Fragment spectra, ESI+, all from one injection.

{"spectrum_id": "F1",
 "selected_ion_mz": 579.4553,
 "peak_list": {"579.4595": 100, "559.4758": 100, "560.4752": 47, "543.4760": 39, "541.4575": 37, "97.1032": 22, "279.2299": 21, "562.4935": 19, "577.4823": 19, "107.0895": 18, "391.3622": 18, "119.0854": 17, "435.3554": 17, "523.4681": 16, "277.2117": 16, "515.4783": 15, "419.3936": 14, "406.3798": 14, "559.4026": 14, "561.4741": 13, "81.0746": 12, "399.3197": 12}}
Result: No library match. Formula: undetermined. Neutral losses: HCl to 543.4760. Low-mass fragments fit 119.0854 C9H11+. Retention 6.1 min.

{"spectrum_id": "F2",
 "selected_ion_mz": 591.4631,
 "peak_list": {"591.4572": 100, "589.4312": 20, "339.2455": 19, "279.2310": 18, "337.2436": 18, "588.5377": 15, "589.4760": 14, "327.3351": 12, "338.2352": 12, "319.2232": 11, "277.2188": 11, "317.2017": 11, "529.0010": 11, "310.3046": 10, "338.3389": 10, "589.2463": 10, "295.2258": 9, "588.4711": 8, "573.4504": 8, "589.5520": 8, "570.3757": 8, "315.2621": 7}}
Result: Ion formula probably C36H63O6+. This scan alone may not settle the call. Retention 6.2 min.

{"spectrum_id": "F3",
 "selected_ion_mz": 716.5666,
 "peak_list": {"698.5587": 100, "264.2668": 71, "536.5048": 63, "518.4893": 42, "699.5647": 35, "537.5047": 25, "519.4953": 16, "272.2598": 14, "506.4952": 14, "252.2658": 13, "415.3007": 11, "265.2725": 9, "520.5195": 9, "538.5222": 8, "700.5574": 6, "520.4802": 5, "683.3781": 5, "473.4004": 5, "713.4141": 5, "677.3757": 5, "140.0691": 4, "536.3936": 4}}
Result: Likely the lipid HexCer 34:1;O3 (C40H77NO9, [M+H]+). Confidence 0.88. Retention 6.2 min.
Peak formulas, by exact mass: 140.0691 C7H10NO2+; 252.2658 C17H34N+; 264.2668 C18H34N+; 272.2598 C16H34NO2+; 415.3007 C23H43O6+; 506.4952 C33H64NO2+; 518.4893 C34H64NO2+; 520.4802 C37H62N+; 536.5048 C34H66NO3+; 537.5047 C38H65O+; 538.5222 C34H68NO3+; 698.5587 C40H76NO8+ loss of H2O

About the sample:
Organism: Homo sapiens
MS platform: maXis
Project: DrugMetabolism
Tags: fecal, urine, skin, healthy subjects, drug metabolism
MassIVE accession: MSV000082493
